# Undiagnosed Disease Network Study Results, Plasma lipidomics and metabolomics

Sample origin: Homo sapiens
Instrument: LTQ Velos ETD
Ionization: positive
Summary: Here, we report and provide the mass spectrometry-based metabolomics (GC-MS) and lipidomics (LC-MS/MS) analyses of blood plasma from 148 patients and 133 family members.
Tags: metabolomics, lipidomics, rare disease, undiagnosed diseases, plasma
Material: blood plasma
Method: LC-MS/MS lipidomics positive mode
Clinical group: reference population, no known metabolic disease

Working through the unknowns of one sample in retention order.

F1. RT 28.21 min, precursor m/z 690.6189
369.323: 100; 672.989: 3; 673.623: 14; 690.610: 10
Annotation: Ion formula probably C47H80NO2+. A better scan would help confirm this. Much of the strong signal is not assigned to this ion.

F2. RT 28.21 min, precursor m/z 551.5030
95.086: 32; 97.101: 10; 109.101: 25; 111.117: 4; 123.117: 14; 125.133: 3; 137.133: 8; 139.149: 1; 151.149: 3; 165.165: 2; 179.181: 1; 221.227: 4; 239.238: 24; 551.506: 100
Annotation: The ion is C35H67O4+. Class: Glycerolipids.
Fragment ions: m/z 95.086 C7H11+; m/z 97.101 C7H13+; m/z 109.101 C8H13+; m/z 111.117 C8H15+; m/z 123.117 C9H15+; m/z 125.133 C9H17+; m/z 137.133 C10H17+; m/z 151.149 C11H19+; m/z 165.165 C12H21+; m/z 221.227 C16H29+; m/z 239.238 C16H31O+; m/z 551.506 C35H67O4+ precursor

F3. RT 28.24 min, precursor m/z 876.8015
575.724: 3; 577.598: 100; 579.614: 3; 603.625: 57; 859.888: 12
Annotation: The ion is C55H106NO6+. A better scan would help confirm this.

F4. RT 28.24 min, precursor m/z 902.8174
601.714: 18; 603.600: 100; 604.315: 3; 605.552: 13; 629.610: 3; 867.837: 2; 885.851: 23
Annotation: Ion formula probably C57H108NO6+.

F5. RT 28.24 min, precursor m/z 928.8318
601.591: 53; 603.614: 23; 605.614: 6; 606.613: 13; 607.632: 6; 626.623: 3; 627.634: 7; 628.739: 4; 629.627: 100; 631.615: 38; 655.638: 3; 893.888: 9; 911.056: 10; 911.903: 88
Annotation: Ion C59H110NO6+, likely [M+NH4]+ of C59H106O6; structure open.

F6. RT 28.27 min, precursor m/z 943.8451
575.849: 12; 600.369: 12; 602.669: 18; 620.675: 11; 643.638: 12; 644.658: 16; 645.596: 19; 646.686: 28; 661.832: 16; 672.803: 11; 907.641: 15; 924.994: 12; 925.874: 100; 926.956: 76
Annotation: Ion formula probably C59H111N2O6+. This ion alone may not settle the call.

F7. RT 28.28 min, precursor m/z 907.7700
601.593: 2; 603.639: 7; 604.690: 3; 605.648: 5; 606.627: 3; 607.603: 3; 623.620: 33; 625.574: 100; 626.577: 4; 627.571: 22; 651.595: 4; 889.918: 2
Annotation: The ion is C57H104NaO6+. A better scan would help confirm this.

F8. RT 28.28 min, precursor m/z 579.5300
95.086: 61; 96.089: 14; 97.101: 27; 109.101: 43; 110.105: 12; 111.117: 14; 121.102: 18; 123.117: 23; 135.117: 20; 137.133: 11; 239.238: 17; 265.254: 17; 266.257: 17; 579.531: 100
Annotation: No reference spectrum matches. No confident formula. Fragments with one fitting formula: 137.133 C10H17+, 135.117 C10H15+, 123.117 C9H15+, 121.102 C9H13+, 111.117 C8H15+, 109.101 C8H13+, 97.101 C7H13+, 95.086 C7H11+.

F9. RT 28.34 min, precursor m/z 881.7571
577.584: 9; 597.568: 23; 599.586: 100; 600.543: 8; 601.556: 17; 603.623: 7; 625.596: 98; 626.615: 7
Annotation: The ion is C55H102NaO6+. A better scan would help confirm this.

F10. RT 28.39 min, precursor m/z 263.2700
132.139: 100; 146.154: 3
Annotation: Ion formula probably C14H35N2O2+.
Fragment ions: m/z 132.139 C7H18NO+

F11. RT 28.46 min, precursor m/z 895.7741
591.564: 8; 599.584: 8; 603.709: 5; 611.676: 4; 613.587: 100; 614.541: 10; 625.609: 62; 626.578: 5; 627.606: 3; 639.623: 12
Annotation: The ion is C56H104NaO6+. A better scan would help confirm this.

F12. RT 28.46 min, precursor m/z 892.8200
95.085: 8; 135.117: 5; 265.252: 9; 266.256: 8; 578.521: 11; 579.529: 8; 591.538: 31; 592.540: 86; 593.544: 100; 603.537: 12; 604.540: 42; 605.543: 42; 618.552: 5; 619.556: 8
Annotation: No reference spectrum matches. No confident formula. Fragments with one fitting formula: 135.117 C10H15+, 95.085 C7H11+.

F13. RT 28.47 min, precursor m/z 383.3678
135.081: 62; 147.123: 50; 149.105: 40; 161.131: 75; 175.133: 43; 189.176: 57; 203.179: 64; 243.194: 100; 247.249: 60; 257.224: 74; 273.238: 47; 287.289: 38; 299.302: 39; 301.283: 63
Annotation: The ion is C28H47+. A better scan would help confirm this. Much of the strong signal is not assigned to this ion.

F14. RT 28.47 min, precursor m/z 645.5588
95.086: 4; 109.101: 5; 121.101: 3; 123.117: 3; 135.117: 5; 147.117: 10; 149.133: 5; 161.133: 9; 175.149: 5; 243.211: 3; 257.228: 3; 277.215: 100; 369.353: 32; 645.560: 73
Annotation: A weak lead: CE 16:1, C43H74O2, [M+Na]+.
Fragment ions: m/z 109.101 C8H13+; m/z 135.117 C10H15+; m/z 147.117 C11H15+; m/z 149.133 C11H17+; m/z 161.133 C12H17+; m/z 175.149 C13H19+; m/z 277.215 C16H30NaO2+; m/z 369.353 C27H45+; m/z 645.560 C43H74NaO2+ precursor

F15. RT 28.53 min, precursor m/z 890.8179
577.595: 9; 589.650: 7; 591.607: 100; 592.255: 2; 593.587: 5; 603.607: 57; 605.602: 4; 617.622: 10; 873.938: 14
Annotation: Ion formula probably C56H108NO6+.
Fragment ions: m/z 577.595 C39H77O2+; m/z 591.607 C40H79O2+; m/z 593.587 C39H77O3+; m/z 603.607 C41H79O2+

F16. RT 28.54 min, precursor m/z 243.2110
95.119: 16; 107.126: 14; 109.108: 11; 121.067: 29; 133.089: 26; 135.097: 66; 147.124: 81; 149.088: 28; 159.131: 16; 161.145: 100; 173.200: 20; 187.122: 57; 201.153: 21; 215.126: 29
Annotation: The ion is C18H27+. A better scan would help confirm this. Much of the strong signal is not assigned to this ion.

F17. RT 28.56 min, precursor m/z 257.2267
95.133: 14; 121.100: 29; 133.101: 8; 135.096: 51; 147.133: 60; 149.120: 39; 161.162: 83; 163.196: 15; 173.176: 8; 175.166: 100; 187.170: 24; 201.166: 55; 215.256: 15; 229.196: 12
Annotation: The ion is C19H29+. A better scan would help confirm this. Much of the strong signal is not assigned to this ion.

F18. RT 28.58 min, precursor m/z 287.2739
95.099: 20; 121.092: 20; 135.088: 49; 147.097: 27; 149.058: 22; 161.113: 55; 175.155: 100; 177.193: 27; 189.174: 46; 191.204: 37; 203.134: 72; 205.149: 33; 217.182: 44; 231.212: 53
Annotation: The ion is C21H35+. A better scan would help confirm this. Much of the strong signal is not assigned to this ion.

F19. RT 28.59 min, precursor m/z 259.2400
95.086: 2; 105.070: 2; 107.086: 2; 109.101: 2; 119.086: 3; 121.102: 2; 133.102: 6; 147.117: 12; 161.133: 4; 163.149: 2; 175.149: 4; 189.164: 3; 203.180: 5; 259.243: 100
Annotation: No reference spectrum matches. No confident formula. Fragments with one fitting formula: 109.101 C8H13+, 95.086 C7H11+.

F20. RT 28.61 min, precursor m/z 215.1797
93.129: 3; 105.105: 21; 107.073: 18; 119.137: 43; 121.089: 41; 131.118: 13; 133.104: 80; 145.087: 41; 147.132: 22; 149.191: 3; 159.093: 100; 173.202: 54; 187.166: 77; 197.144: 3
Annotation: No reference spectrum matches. No confident formula.

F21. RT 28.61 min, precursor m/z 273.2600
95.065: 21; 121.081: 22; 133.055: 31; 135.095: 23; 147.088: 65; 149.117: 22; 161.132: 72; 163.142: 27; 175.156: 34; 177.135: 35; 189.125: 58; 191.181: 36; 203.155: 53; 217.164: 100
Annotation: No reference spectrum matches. No confident formula.

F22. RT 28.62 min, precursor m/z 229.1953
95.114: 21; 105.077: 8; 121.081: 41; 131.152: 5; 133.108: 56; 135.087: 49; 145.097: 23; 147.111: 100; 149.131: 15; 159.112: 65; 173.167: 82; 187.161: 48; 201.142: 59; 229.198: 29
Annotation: Ion formula probably C17H25+. The call may need more than this one scan. Much of the strong signal is not assigned to this ion.

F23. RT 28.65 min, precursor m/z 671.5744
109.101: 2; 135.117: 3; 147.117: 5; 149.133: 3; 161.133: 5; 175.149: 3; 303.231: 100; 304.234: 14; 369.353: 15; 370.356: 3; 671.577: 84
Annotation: A weak lead: CE 18:2, C45H76O2, [M+Na]+.
Fragment ions: m/z 147.117 C11H15+; m/z 161.133 C12H17+; m/z 303.231 C18H32NaO2+; m/z 369.353 C27H45+; m/z 671.577 C45H76NaO2+ precursor

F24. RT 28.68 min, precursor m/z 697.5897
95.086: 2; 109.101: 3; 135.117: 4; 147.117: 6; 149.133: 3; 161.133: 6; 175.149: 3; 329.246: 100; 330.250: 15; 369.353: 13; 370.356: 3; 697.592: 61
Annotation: Ion C47H78NaO2+, likely [M+Na]+ of C47H78O2; structure open.
Fragment ions: m/z 147.117 C11H15+; m/z 161.133 C12H17+; m/z 329.246 C20H34NaO2+; m/z 369.353 C27H45+; m/z 697.592 C47H78NaO2+ precursor

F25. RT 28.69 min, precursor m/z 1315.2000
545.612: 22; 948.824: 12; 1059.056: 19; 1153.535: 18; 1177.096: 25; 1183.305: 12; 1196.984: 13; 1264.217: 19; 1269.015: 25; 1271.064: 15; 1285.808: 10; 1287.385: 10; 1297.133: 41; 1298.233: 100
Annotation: Ion formula probably C90H156NO4+. This ion alone may not settle the call.

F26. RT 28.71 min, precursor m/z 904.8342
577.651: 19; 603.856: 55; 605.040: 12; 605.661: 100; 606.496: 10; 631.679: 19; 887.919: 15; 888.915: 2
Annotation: Ion C57H110NO6+, likely [M+NH4]+ of C57H106O6; structure open.
Fragment ions: m/z 605.661 C42H85O+; m/z 631.679 C44H87O+

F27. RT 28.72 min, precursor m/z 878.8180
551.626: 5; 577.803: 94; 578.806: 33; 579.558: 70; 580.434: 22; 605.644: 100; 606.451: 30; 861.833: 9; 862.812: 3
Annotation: Ion formula probably C55H108NO6+.

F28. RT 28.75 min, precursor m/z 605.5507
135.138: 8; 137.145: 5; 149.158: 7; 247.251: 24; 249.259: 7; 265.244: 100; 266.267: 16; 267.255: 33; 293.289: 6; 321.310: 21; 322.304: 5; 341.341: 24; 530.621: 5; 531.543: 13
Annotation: Ion formula probably C39H73O4+. A better scan would help confirm this.

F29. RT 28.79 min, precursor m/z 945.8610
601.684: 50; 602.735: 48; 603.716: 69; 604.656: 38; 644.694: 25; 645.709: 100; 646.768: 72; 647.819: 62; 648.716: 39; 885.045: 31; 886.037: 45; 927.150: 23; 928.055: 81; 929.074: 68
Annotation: Ion formula probably C59H113N2O6+. This ion alone may not settle the call.
